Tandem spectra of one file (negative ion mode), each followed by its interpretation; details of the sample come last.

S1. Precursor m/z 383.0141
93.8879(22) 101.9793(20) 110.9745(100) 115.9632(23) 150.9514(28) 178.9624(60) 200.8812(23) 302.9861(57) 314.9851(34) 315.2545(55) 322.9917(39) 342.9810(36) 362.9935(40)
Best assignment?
Reads as inorganic or metal-containing ion. (p = 0.80) The spectrum may be mixed. It comes off at 448 s. Energy setting: 40.

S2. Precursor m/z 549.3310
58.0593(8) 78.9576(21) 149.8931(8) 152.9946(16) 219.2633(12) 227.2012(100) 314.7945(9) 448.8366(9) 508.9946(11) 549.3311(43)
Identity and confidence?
Tentative formulas, best first: C31H50O6P- (50% of fragment height). The spectrum may be mixed. It comes off at 450 s. Energy setting: 40.

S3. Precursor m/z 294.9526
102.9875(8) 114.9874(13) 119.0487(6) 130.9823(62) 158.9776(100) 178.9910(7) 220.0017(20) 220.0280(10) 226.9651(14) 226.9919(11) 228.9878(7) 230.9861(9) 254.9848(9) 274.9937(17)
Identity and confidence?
Reads as inorganic or metal-containing ion. (p = 0.80) The spectrum may be mixed. It comes off at 449 s. Energy setting: 40.

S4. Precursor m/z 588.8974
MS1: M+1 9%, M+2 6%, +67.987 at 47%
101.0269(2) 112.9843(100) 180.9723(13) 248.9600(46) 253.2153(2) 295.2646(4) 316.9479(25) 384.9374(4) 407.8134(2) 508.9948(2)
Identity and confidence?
Reads as inorganic or metal-containing ion. (p = 0.80). It comes off at 450 s. Energy setting: 40.

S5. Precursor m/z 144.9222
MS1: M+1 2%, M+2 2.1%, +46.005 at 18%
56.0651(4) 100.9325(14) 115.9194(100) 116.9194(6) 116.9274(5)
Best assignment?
Reads as inorganic or metal-containing ion. (p = 0.80). It comes off at 448 s. Energy setting: 40.

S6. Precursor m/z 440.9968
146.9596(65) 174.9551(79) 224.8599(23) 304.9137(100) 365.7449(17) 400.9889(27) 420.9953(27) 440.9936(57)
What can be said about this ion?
Reads as inorganic or metal-containing ion. (p = 0.80) The spectrum may be mixed. It comes off at 448 s. Energy setting: 40.

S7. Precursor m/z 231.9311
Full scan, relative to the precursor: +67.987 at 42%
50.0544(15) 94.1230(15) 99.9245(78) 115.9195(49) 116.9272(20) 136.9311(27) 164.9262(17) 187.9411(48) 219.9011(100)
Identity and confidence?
Reads as inorganic or metal-containing ion. (p = 0.65). It comes off at 447 s. Energy setting: 40.

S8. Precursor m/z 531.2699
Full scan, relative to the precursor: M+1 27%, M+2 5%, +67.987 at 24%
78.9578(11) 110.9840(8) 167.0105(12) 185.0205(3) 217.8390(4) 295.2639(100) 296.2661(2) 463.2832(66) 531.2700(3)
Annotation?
C24H45NaO9P-; most likely C23H45O7P as [M-H+HCOONa]-. No structure assigned. Another ion of the same compound would help confirm this. (p = 0.71). It comes off at 450 s. Energy setting: 40.
Annotated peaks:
- 78.9578 O3P-
- 295.2639 C19H35O2-
- 463.2832 C23H44O7P- loss of CHNaO2
- 531.2700 C24H45NaO9P- (precursor)

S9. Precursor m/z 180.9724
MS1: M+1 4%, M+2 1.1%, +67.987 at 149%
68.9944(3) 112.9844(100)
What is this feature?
Reads as inorganic or metal-containing ion. (p = 0.80). It comes off at 447 s. Energy setting: 40.

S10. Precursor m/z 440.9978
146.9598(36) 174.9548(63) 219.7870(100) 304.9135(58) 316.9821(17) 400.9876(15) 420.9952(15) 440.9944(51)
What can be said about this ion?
Reads as inorganic or metal-containing ion. (p = 0.65) The spectrum may be mixed. It comes off at 449 s. Energy setting: 40.

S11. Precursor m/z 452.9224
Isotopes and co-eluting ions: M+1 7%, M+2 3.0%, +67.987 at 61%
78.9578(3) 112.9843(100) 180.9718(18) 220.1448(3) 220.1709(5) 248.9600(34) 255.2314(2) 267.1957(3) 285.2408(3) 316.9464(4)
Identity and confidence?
Reads as inorganic or metal-containing ion. (p = 0.80). It comes off at 449 s. Energy setting: 40.

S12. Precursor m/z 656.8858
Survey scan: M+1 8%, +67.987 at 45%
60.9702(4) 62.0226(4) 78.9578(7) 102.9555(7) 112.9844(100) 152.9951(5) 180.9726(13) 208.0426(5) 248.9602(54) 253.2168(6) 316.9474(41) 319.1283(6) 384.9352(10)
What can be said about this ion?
Reads as inorganic or metal-containing ion. (p = 0.80). It comes off at 448 s. Energy setting: 40.

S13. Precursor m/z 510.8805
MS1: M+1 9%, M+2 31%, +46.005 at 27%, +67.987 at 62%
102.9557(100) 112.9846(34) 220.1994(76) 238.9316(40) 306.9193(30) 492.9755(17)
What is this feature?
Reads as inorganic or metal-containing ion. (p = 0.80). It comes off at 450 s. Energy setting: 40.

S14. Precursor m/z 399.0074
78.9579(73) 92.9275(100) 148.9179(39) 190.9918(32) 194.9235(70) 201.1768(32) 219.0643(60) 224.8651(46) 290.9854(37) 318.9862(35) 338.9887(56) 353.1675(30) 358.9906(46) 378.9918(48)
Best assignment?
Reads as inorganic or metal-containing ion. A better scan would help confirm this. (p = 0.78) The spectrum may be mixed. It comes off at 451 s. Energy setting: 40.

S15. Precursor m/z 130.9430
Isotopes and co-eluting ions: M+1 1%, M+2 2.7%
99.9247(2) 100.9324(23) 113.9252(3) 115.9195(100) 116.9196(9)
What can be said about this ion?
Reads as inorganic or metal-containing ion. (p = 0.80). It comes off at 447 s. Energy setting: 40.

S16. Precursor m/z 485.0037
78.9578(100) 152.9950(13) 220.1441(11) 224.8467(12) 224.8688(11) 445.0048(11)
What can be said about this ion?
Reads as inorganic or metal-containing ion. (p = 0.65) The spectrum may be mixed. It comes off at 449 s. Energy setting: 40.

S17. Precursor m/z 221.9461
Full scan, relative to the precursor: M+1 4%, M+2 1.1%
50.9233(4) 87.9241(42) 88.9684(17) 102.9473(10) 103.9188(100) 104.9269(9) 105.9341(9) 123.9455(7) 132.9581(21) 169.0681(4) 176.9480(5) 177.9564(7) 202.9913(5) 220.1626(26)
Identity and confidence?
Reads as inorganic or metal-containing ion. (p = 0.80). It comes off at 448 s. Energy setting: 40.

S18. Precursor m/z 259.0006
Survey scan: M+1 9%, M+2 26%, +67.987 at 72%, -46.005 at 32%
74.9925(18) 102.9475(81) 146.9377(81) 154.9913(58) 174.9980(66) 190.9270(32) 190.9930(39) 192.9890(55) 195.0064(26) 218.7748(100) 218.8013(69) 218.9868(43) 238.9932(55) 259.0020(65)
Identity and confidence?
Probably not a sample metabolite as such: copper adduct ion, CuC6H11N3O3Na-. (p = 0.67). It comes off at 452 s. Energy setting: 40.

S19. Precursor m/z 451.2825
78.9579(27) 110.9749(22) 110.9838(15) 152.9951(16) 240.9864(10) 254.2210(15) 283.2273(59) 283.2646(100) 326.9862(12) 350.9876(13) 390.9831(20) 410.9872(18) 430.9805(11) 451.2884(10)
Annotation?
C22H44O7P-; most likely C22H45O7P as [M-H]-. No structure assigned. (p = 0.73) The spectrum may be mixed. It comes off at 449 s. Energy setting: 40.
Annotated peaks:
- 78.9579 O3P-
- 110.9838 CH4O4P-
- 152.9951 C3H6O5P-
- 283.2273 C17H31O3-
- 283.2646 C18H35O2-
Possible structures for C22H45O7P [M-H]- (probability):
- CCCCCCCCCCCCCCCCCC(=O)OCC(O)COP(=O)(O)OC: 34%
- (2-methoxy-3-phosphonooxypropyl) octadecanoate, CCCCCCCCCCCCCCCCCC(=O)OCC(COP(=O)(O)O)OC: 6%
- not listed: 60%

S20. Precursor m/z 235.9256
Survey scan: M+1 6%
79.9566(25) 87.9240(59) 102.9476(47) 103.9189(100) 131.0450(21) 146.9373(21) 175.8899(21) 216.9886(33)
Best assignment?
Reads as inorganic or metal-containing ion. (p = 0.80). It comes off at 452 s. Energy setting: 40.

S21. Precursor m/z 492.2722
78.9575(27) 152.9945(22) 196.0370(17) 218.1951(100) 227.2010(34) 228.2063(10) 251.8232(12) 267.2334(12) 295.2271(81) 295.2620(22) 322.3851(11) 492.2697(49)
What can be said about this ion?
The ion is C23H43NO8P-. Likely class: Glycerophospholipids. (p = 0.99) The spectrum may be mixed. It comes off at 450 s. Energy setting: 40.
Annotated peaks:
- 152.9945 C3H6O5P-
- 196.0370 C5H11NO5P-
- 227.2010 C14H27O2-
- 267.2334 C17H31O2-
- 295.2271 C18H31O3-
- 295.2620 C19H35O2-
- 492.2697 C23H43NO8P- (precursor)

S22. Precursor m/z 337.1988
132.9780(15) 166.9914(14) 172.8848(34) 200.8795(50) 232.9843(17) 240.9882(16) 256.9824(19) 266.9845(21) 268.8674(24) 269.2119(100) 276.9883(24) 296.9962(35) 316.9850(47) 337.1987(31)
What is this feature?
Ion formula probably C19H29O5-. Some main peaks are unassigned, so the spectrum may be mixed. The spectrum may be mixed. It comes off at 449 s. Energy setting: 40.

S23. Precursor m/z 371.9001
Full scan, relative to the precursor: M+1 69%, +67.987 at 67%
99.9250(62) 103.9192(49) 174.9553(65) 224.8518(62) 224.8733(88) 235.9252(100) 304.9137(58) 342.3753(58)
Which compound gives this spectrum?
Reads as inorganic or metal-containing ion. (p = 0.65). It comes off at 451 s. Energy setting: 40.

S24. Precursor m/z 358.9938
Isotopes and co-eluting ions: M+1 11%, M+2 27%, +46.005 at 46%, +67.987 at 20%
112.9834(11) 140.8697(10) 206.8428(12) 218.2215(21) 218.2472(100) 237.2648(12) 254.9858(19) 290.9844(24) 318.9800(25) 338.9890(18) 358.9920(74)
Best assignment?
Reads as inorganic or metal-containing ion. A better scan would help confirm this. (p = 0.78). It comes off at 449 s. Energy setting: 40.

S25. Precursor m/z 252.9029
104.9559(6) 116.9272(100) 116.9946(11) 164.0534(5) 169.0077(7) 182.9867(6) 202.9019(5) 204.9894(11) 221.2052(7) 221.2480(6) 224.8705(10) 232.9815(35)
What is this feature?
Reads as inorganic or metal-containing ion. (p = 0.80) The spectrum may be mixed. It comes off at 448 s. Energy setting: 40.

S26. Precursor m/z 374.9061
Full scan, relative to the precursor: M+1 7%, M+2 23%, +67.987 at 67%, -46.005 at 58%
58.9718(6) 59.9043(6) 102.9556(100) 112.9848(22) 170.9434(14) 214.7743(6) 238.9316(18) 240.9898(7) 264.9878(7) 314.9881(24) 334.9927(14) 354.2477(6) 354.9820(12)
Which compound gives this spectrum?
Reads as inorganic or metal-containing ion. A better scan would help confirm this. (p = 0.78). It comes off at 450 s. Energy setting: 40.

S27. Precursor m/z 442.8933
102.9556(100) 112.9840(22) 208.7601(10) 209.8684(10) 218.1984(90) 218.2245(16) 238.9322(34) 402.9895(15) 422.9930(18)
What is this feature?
Reads as inorganic or metal-containing ion. (p = 0.80) The spectrum may be mixed. It comes off at 450 s. Energy setting: 40.

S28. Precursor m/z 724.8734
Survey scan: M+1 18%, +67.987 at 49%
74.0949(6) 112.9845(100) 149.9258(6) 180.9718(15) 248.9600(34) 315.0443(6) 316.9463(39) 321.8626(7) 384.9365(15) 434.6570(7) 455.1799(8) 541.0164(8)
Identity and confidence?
Probably not a sample metabolite as such: salt cluster ion, C11H7O18F6Na8-. (p = 0.87). It comes off at 452 s. Energy setting: 40.

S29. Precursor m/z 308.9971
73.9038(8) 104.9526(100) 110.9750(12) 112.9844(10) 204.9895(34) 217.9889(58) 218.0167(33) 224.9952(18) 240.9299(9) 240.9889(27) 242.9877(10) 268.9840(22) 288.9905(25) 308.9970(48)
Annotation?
Ion formula probably C12H3F6O3-. The spectrum may be mixed. It comes off at 450 s. Energy setting: 40.

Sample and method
Sample origin: Edwardsiella tarda
MS platform: Agilent 6470A
Preparation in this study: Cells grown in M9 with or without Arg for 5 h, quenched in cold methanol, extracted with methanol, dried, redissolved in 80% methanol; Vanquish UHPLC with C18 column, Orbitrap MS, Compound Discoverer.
Sample: time: 5 h; strain: ATCC 15947; medium: M9 minimal medium; treatment: control (no arginine); material: Bacterial cells
Title: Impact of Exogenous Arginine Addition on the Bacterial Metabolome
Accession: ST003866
